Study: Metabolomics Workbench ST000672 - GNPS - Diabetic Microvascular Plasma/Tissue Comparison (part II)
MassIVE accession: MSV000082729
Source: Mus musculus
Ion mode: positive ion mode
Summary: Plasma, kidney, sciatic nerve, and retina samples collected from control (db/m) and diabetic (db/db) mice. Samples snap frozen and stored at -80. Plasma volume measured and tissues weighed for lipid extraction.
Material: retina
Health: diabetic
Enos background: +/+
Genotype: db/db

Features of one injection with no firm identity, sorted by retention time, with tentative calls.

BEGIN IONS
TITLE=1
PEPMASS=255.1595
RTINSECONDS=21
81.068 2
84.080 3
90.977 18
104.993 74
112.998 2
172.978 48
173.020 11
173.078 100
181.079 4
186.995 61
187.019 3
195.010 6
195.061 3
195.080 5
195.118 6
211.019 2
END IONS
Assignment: Ion formula probably C14H23O4+. A better scan would help confirm this.

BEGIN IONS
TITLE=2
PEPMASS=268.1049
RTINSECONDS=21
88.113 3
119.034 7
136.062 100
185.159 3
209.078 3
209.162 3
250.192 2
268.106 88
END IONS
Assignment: Likely Adenosine, Nc1ncnc2c1ncn2C1OC(CO)C(O)C1O (C10H13N5O4, [M+H]+). Class: Purine nucleosides. (p = 0.72).
Assigned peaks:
119.034 = C4H7O4+
136.062 = C5H6N5+ protonated adenine
268.106 = C10H14N5O4+ precursor
Structure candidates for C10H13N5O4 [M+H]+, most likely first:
0.72 Adenosine, Nc1ncnc2c1ncn2C1OC(CO)C(O)C1O
0.28 none of these

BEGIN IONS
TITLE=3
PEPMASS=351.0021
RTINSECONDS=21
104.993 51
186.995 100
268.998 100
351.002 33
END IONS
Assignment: Probably not a sample metabolite as such: salt cluster ion, C8H12O8Na5+. (p = 0.88)

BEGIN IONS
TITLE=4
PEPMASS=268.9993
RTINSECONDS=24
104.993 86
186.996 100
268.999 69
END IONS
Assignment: Probably not a sample metabolite as such: salt cluster ion, C6H9O6Na4+. (p = 0.97)

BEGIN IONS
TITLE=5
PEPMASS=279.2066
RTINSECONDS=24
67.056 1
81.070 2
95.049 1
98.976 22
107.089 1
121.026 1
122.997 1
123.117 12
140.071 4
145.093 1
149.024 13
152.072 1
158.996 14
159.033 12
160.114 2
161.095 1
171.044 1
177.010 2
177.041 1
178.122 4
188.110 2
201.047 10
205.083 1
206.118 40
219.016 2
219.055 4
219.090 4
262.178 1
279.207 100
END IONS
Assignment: By mass alone: 140.071 C7H10NO2+, 123.117 C9H15+, 81.070 C6H9+. Formula: undetermined. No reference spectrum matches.

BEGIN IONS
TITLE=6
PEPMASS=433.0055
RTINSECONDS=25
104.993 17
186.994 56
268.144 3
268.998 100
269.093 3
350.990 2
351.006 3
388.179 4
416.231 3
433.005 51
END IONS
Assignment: Probably not a sample metabolite as such: salt cluster ion, C10H15O10Na6+. (p = 0.83)

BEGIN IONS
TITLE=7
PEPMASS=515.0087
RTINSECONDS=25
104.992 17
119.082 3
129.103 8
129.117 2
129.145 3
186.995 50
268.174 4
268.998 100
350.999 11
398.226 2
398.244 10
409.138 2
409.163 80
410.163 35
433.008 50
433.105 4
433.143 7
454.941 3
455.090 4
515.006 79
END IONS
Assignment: Probably not a sample metabolite as such: salt cluster ion, C12H18O12Na7+. A better scan would help confirm this. (p = 0.90)

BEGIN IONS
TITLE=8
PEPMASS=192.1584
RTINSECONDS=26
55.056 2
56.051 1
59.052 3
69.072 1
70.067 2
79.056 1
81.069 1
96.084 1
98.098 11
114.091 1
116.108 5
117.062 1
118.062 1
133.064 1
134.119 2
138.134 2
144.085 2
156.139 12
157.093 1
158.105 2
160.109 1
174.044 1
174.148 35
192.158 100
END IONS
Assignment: Losses from the precursor: H2O to 174.148. By mass alone: 116.108 C6H14NO+. Formula: undetermined. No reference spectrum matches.

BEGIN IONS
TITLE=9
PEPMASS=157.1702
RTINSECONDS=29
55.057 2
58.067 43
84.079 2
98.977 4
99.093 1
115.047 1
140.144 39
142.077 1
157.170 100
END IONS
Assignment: Ion formula probably C9H21N2+. The call may need more than this one scan.

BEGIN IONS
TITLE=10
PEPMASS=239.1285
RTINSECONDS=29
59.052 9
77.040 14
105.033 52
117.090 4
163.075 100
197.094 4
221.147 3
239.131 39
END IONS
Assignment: Likely formula C13H18O4 ([M+H]+, ion C13H19O4+). Class: Benzene and substituted derivatives. A better scan would help confirm this. (p = 0.85).
Assigned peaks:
105.033 = C7H5O+
163.075 = C10H11O2+ (loss of C3H8O2)
Structure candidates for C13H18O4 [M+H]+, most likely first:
0.14 1-(2-hydroxypropoxy)propan-2-yl benzoate, CC(O)COCC(C)OC(=O)c1ccccc1
0.04 1-(1-hydroxypropan-2-yloxy)propan-2-yl benzoate, CC(CO)OCC(C)OC(=O)c1ccccc1
0.82 none of these

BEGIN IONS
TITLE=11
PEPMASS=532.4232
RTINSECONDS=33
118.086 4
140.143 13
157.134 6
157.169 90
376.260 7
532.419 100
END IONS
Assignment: By mass alone: 157.169 C9H21N2+, 157.134 C8H17N2O+, 140.143 C9H18N+. Formula: undetermined. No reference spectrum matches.

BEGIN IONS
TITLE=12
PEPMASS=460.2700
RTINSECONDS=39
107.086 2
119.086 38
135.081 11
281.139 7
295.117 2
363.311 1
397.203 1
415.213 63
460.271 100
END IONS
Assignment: Ion formula probably C26H38NO6+. (p = 0.59).
Assigned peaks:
119.086 = C9H11+
135.081 = C9H11O+
281.139 = C15H21O5+
415.213 = C24H31O6+ (loss of C2H7N)
460.271 = C26H38NO6+ precursor

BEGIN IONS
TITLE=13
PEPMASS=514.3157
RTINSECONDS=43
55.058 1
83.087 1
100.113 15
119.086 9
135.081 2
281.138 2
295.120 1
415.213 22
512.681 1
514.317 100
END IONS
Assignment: Tentative formulas, best first: C30H44NO6+, score 0.64. Under C30H44NO6+: main product ions: 281.138 C15H21O5+, 135.081 C9H11O+, 119.086 C9H11+, 100.113 C6H14N+. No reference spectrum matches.

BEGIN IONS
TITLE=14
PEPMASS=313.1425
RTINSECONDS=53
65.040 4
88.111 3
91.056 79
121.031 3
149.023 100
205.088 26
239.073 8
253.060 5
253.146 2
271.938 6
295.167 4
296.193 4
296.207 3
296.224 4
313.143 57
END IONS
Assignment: The ion is C19H21O4+. A better scan would help confirm this.

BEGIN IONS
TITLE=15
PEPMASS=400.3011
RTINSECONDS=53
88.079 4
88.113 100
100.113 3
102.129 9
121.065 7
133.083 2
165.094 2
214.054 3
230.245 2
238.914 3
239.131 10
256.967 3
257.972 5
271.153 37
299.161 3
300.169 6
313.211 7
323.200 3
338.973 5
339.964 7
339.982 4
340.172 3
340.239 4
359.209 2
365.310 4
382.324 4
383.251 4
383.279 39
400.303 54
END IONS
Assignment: By mass alone: 121.065 C8H9O+, 102.129 C6H16N+. Formula: undetermined. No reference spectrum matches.

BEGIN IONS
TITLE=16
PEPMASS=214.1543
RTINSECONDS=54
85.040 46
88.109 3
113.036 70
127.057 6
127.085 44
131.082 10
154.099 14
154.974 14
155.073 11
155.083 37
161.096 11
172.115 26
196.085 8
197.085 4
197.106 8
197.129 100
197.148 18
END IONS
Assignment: Losses from the precursor: NH3 to 197.129. By mass alone: 85.040 C3H5N2O+. Formula: undetermined. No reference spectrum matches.
